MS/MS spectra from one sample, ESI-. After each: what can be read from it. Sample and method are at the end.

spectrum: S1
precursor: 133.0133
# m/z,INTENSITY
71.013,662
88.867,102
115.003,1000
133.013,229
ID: Composition C4H5O5-; not identified further. A better scan would help confirm this. Estimated probability 0.91. Observed at 811 s. CE 30.
Peaks:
71.013 C3H3O2-
115.003 C4H3O4-
133.013 C4H5O5- precursor

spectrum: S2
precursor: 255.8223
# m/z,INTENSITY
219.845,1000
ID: Likely inorganic or metal-containing ion. A better scan would help confirm this. Estimated probability 0.78. Observed at 808 s. CE 30.

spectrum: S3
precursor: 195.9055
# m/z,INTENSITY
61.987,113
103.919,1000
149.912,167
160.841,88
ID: Likely inorganic or metal-containing ion. Estimated probability 0.80. Observed at 807 s. CE 30.

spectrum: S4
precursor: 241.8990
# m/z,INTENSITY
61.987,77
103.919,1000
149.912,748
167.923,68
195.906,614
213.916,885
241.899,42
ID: Likely inorganic or metal-containing ion. Estimated probability 0.80. Observed at 808 s. CE 30.

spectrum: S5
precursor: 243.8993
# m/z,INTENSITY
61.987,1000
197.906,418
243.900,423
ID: Likely inorganic or metal-containing ion. A better scan would help confirm this. Estimated probability 0.78. Observed at 809 s. CE 30.

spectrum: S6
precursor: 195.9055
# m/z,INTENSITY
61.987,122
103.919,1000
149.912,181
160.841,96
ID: Likely inorganic or metal-containing ion. Estimated probability 0.80. Observed at 811 s. CE 30.

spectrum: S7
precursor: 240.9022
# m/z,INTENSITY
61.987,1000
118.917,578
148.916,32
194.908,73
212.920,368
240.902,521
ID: Likely inorganic or metal-containing ion. Estimated probability 0.80. Observed at 809 s. CE 30.

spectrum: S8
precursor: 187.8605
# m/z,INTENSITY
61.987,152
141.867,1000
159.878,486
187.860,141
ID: Likely inorganic or metal-containing ion. Estimated probability 0.80. Observed at 811 s. CE 30.

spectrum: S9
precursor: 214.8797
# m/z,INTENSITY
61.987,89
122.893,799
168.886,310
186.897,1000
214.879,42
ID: Likely inorganic or metal-containing ion. Estimated probability 0.80. Observed at 809 s. CE 30.

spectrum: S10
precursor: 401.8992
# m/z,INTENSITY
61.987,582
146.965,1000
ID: Reads as salt cluster ion (N5O15Na4-). Estimated probability 0.97. Observed at 809 s. CE 30.

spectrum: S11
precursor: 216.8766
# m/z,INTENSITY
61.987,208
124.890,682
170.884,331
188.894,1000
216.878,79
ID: Likely inorganic or metal-containing ion. Estimated probability 0.80. Observed at 810 s. CE 30.

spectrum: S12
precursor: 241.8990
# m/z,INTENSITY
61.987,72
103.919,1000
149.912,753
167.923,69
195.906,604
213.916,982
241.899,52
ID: Likely inorganic or metal-containing ion. Estimated probability 0.80. Observed at 811 s. CE 30.

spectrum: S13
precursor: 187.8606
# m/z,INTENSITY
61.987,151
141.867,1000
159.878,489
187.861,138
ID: Likely inorganic or metal-containing ion. Estimated probability 0.80. Observed at 808 s. CE 30.

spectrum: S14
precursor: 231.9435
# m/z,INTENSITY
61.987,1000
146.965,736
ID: Likely inorganic or metal-containing ion. Estimated probability 0.80. Observed at 808 s. CE 30.

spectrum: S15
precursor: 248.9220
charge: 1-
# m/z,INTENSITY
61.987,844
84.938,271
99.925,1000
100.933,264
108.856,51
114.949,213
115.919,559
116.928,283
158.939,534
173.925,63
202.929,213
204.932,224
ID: Likely inorganic or metal-containing ion. Estimated probability 0.80. Observed at 807 s. CE 30.

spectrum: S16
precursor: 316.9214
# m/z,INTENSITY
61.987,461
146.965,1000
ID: Reads as salt cluster ion (N4O12Na3-). A better scan would help confirm this. Estimated probability 0.87. Observed at 809 s. CE 30.

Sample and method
Sample origin: Arabidopsis thaliana
Acquired on: Thermo Q Exactive HF hybrid Orbitrap
Preparation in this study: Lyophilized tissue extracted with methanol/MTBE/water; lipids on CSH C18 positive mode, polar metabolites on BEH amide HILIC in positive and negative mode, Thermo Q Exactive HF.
Material: plant tissue
Method: HILIC amide, negative mode
Dataset: Arabidopsis Nit1 knockout metabolomics
Accession: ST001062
